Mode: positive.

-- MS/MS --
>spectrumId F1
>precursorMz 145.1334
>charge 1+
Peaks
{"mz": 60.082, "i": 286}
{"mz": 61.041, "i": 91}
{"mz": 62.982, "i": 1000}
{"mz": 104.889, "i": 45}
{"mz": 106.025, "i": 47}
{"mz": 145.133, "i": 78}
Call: Likely formula C7H16N2O ([M+H]+, ion C7H17N2O+). Some main peaks are unassigned, so the spectrum may be mixed. RT 7.5 min.

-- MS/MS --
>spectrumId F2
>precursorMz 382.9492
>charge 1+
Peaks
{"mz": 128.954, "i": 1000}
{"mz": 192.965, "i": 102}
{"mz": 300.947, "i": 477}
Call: Reads as inorganic or metal-containing ion. RT 8.0 min.

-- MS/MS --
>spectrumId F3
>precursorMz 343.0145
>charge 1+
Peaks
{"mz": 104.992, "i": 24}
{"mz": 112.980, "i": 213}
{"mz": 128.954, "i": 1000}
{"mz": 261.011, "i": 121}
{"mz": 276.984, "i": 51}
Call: Reads as inorganic or metal-containing ion. RT 8.0 min.

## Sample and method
Species: Homo sapiens
Instrument: Q-Exactive HF
Time: before training
Treatment: before mindfulness training (control)
Study: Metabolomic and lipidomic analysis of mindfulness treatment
